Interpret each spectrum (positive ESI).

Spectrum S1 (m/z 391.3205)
strong (>30%): 123.0441 [C7H7O2+] 163.0740 [C10H11O2+] 373.3069 [C25H41O2+ (H2O lost)] 391.3210 [C25H43O3+ precursor]
medium (5-30%): 97.1005 [C7H13+] 137.0585 [C8H9O2+] 145.0990 149.0592 [C9H9O2+] 155.1115 157.1042 164.0777 168.8696 177.0916 208.1449 259.0259 303.2290 374.3051 389.2622
weak (<5%): 124.0478 135.1197 147.1239 154.0911 164.1096 181.0832 222.1361 225.1578 289.2080 337.1568
Interpretation: Likely formula C25H42O3 ([M+H]+, ion C25H43O3+). tR 9.1 min.

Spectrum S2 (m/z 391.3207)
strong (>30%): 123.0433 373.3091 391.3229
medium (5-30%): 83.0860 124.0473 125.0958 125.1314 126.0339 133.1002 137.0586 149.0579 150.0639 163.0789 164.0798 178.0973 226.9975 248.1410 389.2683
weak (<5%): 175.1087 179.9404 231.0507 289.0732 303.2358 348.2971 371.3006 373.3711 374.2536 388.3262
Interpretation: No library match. No confident formula. Losses from the precursor: H2O to 373.3091. By mass alone: 133.1002 C10H13+, 125.1314 C9H17+, 125.0958 C8H13O+, 83.0860 C6H11+. tR 9.1 min.

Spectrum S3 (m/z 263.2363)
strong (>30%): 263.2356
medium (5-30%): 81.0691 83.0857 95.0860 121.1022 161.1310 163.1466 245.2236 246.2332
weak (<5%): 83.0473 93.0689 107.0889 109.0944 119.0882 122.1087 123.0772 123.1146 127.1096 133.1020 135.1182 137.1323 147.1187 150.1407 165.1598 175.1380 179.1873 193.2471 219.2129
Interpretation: Ion formula C18H31O+; adduct and structure open. Possibly formed in the source. tR 9.0 min.

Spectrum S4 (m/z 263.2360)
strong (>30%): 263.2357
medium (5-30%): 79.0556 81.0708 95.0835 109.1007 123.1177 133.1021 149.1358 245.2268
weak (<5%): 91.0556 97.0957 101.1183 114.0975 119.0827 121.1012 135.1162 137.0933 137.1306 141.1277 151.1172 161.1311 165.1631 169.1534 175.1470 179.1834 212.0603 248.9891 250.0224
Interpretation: Ion formula C18H31O+; adduct and structure open. A better scan would help confirm this. tR 9.0 min.

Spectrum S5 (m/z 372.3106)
strong (>30%): 245.2255 [C18H29+] 263.2372 [C18H31O+] 337.2754
medium (5-30%): 81.0678 93.0692 [C7H9+] 95.0847 [C7H11+] 97.1003 [C7H13+] 109.0995 119.0855 [C9H11+] 121.1018 123.1163 [C9H15+] 131.0026 135.1181 137.1315 [C10H17+] 147.1161 [C11H15+] 149.0128 149.1317 [C11H17+] 161.1341 163.1479 [C12H19+] 165.1653 175.1483 [C13H19+] 179.1760 246.2266 264.2402 337.2063 338.2763 355.2820 [C21H39O4+ (NH3 lost)]
weak (<5%): 319.1875
Interpretation: Likely formula C21H38O4 ([M+NH4]+, ion C21H42NO4+). tR 9.0 min.

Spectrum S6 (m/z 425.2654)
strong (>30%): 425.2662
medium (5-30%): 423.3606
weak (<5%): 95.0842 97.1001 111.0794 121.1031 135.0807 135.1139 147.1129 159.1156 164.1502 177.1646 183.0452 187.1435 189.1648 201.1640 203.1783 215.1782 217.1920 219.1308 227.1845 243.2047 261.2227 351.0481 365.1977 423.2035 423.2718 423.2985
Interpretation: Ion formula C20H42O7P+; adduct and structure open. A better scan would help confirm this. tR 9.0 min.

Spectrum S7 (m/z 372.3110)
strong (>30%): 245.2245 [C18H29+] 263.2365 [C18H31O+] 337.2016
medium (5-30%): 81.0680 95.0849 [C7H11+] 109.1012 [C8H13+] 119.0839 123.0444 [C7H7O2+] 123.1210 124.0855 131.0016 133.0993 137.1347 139.1133 149.1329 151.1459 161.1346 177.1633 [C13H21+] 179.1803 198.1514 264.2436 319.1989 337.2724 [C21H37O3+ (H2O + NH3 lost)] 338.2073 338.2837 355.2211 355.2812 [C21H39O4+ (NH3 lost)] 370.2739
Interpretation: Tentative composition C21H42NO4+. This spectrum alone may not be enough to confirm it. tR 9.1 min.

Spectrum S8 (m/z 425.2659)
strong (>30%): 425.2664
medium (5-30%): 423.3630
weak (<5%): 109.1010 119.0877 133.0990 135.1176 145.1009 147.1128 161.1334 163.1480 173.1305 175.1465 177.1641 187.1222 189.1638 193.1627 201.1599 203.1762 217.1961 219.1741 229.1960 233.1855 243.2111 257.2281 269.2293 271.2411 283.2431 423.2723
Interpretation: Tentative composition C20H42O7P+. A better scan would help confirm this. tR 9.0 min.

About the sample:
Source: Mus musculus
MS platform: Bruker impact HD (Q-TOF)
Preparation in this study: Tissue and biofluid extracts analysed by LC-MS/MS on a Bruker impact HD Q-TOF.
Time: embryonic day 17.5
Title: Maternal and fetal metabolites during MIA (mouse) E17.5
Tags: Microbiome, pregnancy, fetomaternal
MassIVE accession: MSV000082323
